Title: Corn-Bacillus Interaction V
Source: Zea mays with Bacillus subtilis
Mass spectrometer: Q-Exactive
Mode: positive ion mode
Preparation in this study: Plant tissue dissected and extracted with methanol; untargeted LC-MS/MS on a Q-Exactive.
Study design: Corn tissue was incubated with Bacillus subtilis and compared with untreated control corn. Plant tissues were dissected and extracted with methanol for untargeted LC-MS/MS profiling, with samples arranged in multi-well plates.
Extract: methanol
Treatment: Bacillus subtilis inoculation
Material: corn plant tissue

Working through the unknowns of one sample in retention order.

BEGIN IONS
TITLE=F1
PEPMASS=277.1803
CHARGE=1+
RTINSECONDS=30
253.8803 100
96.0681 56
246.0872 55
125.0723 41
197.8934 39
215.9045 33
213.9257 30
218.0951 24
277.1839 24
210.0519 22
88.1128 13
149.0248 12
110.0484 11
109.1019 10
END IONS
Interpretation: Best ion formula, uncertain: C17H25O3+. This spectrum alone may not be enough to confirm it. Some main peaks are unassigned, so the spectrum may be mixed.

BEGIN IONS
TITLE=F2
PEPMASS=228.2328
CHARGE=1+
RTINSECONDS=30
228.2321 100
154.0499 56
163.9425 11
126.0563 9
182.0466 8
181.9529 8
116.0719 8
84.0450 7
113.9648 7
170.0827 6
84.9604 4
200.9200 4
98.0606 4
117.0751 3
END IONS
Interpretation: Best ion formula, uncertain: C14H30NO+. A better scan would help confirm this.

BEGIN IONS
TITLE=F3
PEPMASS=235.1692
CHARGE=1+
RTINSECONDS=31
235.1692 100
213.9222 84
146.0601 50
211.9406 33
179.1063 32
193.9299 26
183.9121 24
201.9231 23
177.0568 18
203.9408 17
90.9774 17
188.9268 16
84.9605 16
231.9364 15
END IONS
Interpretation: Best ion formula, uncertain: C15H23O2+. A better scan would help confirm this. Some main peaks are unassigned, so the spectrum may be mixed.

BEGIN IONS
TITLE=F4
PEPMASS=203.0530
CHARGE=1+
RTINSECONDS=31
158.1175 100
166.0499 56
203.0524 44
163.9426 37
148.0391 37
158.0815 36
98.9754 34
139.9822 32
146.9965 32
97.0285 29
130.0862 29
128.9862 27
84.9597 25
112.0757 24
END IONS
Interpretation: No confident formula. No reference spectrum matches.

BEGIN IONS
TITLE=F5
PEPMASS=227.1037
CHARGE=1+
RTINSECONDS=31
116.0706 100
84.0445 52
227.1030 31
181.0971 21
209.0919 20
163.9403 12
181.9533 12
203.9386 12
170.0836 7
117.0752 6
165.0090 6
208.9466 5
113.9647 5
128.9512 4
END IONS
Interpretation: [M+H]+ of C10H14N2O4; a weak lead is PyroGlu-Pro, O=C1CCC(C(=O)N2CCCC2C(=O)O)N1 or something close to it.
Chance of each structure for C10H14N2O4 [M+H]+: 0.20 PyroGlu-Pro, O=C1CCC(C(=O)N2CCCC2C(=O)O)N1 | 0.05 CC1=NC(C(=O)N2CCCC2C(=O)O)CO1 | 0.75 not listed
Peak formulas, by exact mass: m/z 84.0445 C4H6NO+ | m/z 116.0706 C5H10NO2+ | m/z 181.0971 C9H13N2O2+ (CH2O2 lost) | m/z 209.0919 C10H13N2O3+ (H2O lost) | m/z 227.1030 C10H15N2O4+ (precursor)

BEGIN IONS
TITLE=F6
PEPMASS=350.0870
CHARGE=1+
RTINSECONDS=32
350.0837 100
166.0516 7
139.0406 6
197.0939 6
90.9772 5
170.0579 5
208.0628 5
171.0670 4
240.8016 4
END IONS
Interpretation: C14H17NNaO8+; most likely C14H17NO8 as [M+Na]+. No structure assigned. This ion alone may not settle the call.
Peak formulas, by exact mass: m/z 170.0579 C9H9NNaO+ | m/z 171.0670 C11H9NO+• | m/z 197.0939 C12H14NaO+ | m/z 350.0837 C14H17NNaO8+ (precursor)

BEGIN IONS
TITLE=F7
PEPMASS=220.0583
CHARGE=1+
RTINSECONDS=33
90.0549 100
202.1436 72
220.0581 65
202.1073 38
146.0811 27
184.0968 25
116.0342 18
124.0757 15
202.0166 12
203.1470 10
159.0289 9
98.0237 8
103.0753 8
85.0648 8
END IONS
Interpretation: Low-mass fragments fit 116.0342 C4H6NO3+, 98.0237 C4H4NO2+, 90.0549 C3H8NO2+. No confident formula. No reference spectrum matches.

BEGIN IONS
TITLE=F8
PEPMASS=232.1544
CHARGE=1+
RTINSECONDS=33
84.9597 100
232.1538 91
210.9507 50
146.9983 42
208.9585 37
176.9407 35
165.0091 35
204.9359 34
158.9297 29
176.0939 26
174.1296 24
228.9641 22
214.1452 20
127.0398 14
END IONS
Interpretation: Best ion formula, uncertain: C11H22NO4+. Some main peaks are unassigned, so the spectrum may be mixed.

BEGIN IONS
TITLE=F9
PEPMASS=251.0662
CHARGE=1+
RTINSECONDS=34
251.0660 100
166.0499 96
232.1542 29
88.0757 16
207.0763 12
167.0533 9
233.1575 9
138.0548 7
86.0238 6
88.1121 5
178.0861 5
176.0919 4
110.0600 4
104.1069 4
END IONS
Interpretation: Losses from the precursor: CO2 to 207.0763. Low-mass fragments fit 86.0238 C3H4NO2+. No confident formula. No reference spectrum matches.

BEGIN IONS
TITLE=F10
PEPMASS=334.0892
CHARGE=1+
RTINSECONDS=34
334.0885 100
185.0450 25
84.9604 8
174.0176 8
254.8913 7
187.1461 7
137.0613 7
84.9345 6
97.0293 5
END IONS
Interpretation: Best ion formula, uncertain: C14H17NNaO7+. This ion alone may not settle the call.
Peak formulas, by exact mass: m/z 97.0293 C5H5O2+ | m/z 185.0450 C8H9O5+ | m/z 334.0885 C14H17NNaO7+ (precursor)

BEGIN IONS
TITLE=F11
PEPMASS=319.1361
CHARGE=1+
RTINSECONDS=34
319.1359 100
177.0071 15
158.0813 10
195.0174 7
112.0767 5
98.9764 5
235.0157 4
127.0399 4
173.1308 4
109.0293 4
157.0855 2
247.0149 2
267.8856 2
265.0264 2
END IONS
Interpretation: Best ion formula, uncertain: C12H24NaO8+. A better scan would help confirm this.

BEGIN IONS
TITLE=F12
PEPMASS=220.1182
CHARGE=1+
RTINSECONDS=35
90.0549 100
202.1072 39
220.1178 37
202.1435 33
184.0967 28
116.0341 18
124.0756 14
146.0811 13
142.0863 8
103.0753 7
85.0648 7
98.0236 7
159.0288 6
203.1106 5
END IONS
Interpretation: [M+H]+ of C9H17NO5, probably pantothenic acid, CC(C)(CO)C(O)C(=O)NCCC(=O)O.
Chance of each structure for C9H17NO5 [M+H]+: 0.84 pantothenic acid, CC(C)(CO)C(O)C(=O)NCCC(=O)O | 0.16 not listed
Peak formulas, by exact mass: m/z 85.0648 C5H9O+ | m/z 90.0549 C3H8NO2+ | m/z 98.0236 C4H4NO2+ | m/z 103.0753 C5H11O2+ from *C(O)C(C)(C)CO | m/z 116.0341 C4H6NO3+ from *C(=O)NCCC(=O)O | m/z 124.0756 C7H10NO+ (C2H8O4 lost) | m/z 142.0863 C7H12NO2+ (C2H6O3 lost) | m/z 146.0811 C6H12NO3+ from *NC(=O)C(O)C(C)(C)CO | m/z 184.0967 C9H14NO3+ (2 H2O lost) | m/z 202.1072 C9H16NO4+ (H2O lost) | m/z 220.1178 C9H18NO5+ (precursor)

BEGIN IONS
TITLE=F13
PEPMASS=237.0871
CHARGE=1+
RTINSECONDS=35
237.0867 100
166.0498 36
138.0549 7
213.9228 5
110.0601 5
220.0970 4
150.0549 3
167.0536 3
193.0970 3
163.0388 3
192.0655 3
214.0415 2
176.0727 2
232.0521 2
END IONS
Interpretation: Probably not a sample metabolite as such: calcium adduct ion, CaC5H17N4O4+.

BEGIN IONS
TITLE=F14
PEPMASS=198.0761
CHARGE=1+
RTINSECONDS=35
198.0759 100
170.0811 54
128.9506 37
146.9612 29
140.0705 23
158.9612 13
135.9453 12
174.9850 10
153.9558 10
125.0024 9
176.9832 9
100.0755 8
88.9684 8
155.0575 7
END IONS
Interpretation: Best ion formula, uncertain: C9H12NO4+. This ion alone may not settle the call.

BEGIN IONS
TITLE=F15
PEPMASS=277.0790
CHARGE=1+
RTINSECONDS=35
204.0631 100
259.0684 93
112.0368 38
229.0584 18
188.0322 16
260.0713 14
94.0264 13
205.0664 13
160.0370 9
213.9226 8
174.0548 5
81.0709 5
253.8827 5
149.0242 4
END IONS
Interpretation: Losses from the precursor: H2O to 259.0684. Ranked ion formulas (unconfirmed): C11H14N2NaO5+ (70% of fragment height). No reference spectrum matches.

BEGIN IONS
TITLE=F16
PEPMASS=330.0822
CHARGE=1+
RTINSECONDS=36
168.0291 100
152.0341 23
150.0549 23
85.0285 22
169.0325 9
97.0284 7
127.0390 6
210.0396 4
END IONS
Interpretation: C13H16NO9+; most likely C13H15NO9 as [M+H]+. No structure assigned.
Peak formulas, by exact mass: m/z 85.0285 C4H5O2+ | m/z 97.0284 C5H5O2+ | m/z 127.0390 C6H7O3+ | m/z 150.0549 C8H8NO2+ | m/z 152.0341 C7H6NO3+ | m/z 168.0291 C7H6NO4+

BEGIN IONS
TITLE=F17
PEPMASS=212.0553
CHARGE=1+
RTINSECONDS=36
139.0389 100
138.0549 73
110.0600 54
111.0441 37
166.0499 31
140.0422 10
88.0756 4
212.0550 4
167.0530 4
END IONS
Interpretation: [M+H]+ of C9H9NO5, probably DIMBOA, COc1ccc2c(c1)OC(O)C(=O)N2O.
Chance of each structure for C9H9NO5 [M+H]+: 0.74 DIMBOA, COc1ccc2c(c1)OC(O)C(=O)N2O | 0.03 2,5-dihydroxy-7-methoxy-4H-1,4-benzoxazin-3-one, COc1cc(O)c2c(c1)OC(O)C(=O)N2 | 0.23 not listed
Peak formulas, by exact mass: m/z 110.0600 C6H8NO+ | m/z 111.0441 C6H7O2+ | m/z 138.0549 C7H8NO2+ (C2H2O3 lost) | m/z 139.0389 C7H7O3+ (C2H3NO2 lost) | m/z 166.0499 C8H8NO3+ (CH2O2 lost) | m/z 212.0550 C9H10NO5+ (precursor)

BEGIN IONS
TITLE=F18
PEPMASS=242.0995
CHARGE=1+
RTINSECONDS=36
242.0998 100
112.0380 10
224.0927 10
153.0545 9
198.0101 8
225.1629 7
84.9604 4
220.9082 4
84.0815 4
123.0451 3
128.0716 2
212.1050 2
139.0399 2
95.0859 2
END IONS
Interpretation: Ion formula C9H17NNaO5+; adduct and structure open.

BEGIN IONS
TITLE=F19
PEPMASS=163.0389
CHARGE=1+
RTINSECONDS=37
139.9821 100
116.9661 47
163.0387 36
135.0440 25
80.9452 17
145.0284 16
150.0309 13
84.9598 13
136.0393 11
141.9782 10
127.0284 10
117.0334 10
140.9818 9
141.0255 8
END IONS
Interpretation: Best ion formula, uncertain: C9H7O3+. Some main peaks are unassigned, so the spectrum may be mixed.

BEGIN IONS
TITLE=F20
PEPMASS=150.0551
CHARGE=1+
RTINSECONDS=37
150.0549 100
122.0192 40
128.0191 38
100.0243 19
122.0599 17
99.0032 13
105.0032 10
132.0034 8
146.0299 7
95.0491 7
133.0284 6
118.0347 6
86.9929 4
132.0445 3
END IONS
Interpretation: Best ion formula, uncertain: C8H8NO2+. A better scan would help confirm this.

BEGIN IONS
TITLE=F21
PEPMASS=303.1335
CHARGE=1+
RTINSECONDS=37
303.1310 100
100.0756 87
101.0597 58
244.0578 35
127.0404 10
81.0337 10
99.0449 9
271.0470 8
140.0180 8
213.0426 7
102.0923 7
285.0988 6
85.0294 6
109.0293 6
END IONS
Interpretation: Best ion formula, uncertain: C14H20N2NaO4+. This ion alone may not settle the call.
Peak formulas, by exact mass: m/z 81.0337 C5H5O+ | m/z 85.0294 C4H5O2+ | m/z 99.0449 C5H7O2+ | m/z 100.0756 C5H10NO+ | m/z 101.0597 C5H9O2+ | m/z 102.0923 C5H12NO+ | m/z 109.0293 C6H5O2+ | m/z 244.0578 C11H11NNaO4+ (C3H9N lost) | m/z 303.1310 C14H20N2NaO4+ (precursor)

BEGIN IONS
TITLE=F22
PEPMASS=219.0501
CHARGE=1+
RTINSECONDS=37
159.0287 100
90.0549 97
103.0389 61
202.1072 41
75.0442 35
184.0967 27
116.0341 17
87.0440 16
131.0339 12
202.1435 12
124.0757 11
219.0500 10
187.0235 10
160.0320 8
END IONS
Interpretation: C8H11O7+; most likely C8H10O7 as [M+H]+. No structure assigned. A better scan would help confirm this.
Peak formulas, by exact mass: m/z 75.0442 C3H7O2+ | m/z 87.0440 C4H7O2+ | m/z 103.0389 C4H7O3+ | m/z 131.0339 C5H7O4+ (C3H4O3 lost) | m/z 159.0287 C6H7O5+ (C2H4O2 lost) | m/z 187.0235 C7H7O6+ (CH4O lost) | m/z 219.0500 C8H11O7+ (precursor)

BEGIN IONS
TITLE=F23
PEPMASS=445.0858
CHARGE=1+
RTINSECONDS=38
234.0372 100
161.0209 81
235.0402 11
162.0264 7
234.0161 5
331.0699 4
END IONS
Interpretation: Best ion formula, uncertain: C18H18N2NaO10+.
Peak formulas, by exact mass: m/z 161.0209 C7H6NaO3+ | m/z 234.0372 C9H9NNaO5+

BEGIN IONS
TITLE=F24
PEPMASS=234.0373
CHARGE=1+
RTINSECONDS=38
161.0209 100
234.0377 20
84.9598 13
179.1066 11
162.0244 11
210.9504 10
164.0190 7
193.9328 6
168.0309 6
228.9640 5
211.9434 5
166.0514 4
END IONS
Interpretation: [M+Na]+ of C9H9NO5; best candidate, uncertain: DIMBOA, COc1ccc2c(c1)OC(O)C(=O)N2O. This ion alone may not settle the call.
Peak formulas, by exact mass: m/z 161.0209 C7H6NaO3+ (C2H3NO2 lost) | m/z 234.0377 C9H9NNaO5+ (precursor)

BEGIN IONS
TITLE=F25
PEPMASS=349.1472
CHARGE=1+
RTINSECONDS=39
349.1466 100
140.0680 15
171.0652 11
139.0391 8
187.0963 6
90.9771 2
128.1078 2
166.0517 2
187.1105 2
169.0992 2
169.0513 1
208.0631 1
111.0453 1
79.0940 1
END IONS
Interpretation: C13H26NaO9+; most likely C13H26O9 as [M+Na]+. No structure assigned. A better scan would help confirm this.
Peak formulas, by exact mass: m/z 139.0391 C7H7O3+ | m/z 171.0652 C8H11O4+ | m/z 187.0963 C9H15O4+ | m/z 349.1466 C13H26NaO9+ (precursor)

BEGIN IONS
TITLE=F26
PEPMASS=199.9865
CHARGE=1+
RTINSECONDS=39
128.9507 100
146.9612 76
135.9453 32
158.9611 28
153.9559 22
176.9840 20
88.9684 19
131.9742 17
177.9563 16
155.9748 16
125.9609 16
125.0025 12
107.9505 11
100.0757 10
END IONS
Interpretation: Likely inorganic or metal-containing ion.

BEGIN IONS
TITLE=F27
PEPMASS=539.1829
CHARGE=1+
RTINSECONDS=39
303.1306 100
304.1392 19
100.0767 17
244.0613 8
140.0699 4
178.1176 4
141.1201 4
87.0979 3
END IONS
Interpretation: Low-mass fragments fit 100.0767 C5H10NO+. Ranked ion formulas (unconfirmed): C19H31N4O14+ (87% of fragment height). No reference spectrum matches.

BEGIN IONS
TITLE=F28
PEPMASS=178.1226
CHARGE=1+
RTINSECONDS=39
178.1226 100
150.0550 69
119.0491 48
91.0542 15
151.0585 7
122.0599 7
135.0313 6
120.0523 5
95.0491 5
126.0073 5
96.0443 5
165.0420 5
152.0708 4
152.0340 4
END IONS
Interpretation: C11H16NO+; most likely C11H15NO as [M+H]+. No structure assigned.

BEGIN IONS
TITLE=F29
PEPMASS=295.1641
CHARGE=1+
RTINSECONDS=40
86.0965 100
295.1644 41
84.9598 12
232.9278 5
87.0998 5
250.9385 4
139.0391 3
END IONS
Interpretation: Best ion formula, uncertain: C15H23N2O4+. A better scan would help confirm this.
Peak formulas, by exact mass: m/z 86.0965 C5H12N+ | m/z 295.1644 C15H23N2O4+ (precursor)
